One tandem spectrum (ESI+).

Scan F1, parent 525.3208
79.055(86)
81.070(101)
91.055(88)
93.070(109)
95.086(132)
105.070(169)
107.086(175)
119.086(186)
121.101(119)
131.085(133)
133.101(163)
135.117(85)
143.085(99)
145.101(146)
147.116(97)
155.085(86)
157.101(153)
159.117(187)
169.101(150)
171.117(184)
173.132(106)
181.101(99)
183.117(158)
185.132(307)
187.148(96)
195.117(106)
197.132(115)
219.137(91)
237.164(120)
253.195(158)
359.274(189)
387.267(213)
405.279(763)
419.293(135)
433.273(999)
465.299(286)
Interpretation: Ion formula probably C32H45O6+. Estimated probability 0.86. Collision energy 27.5.
Fragment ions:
  465.299 C30H41O4+ (loss of C2H4O2)
  433.273 C29H37O3+ (loss of C3H8O3)
  405.279 C28H37O2+ (loss of C4H8O4)
  387.267 C28H35O+ (loss of C4H10O5)
  359.274 C27H35+ (loss of C5H10O6)
  253.195 C19H25+
  237.164 C18H21+
  219.137 C14H19O2+
  197.132 C15H17+
  195.117 C15H15+
  187.148 C14H19+
  185.132 C14H17+
  183.117 C14H15+
  181.101 C14H13+
  173.132 C13H17+
  171.117 C13H15+
  169.101 C13H13+
  159.117 C12H15+
  157.101 C12H13+
  155.085 C12H11+
  147.116 C11H15+
  145.101 C11H13+
  143.085 C11H11+
  135.117 C10H15+
  133.101 C10H13+
  131.085 C10H11+
  121.101 C9H13+
  119.086 C9H11+
  107.086 C8H11+
  105.070 C8H9+
  95.086 C7H11+
  93.070 C7H9+
  91.055 C7H7+
  81.070 C6H9+
  79.055 C6H7+

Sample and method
Species named by the depositors: Ziziphus jujuba
MS platform: Q Exactive
Title: Reference metabolome of Ziziphus jujuba, several tissues, redundant spectra removed
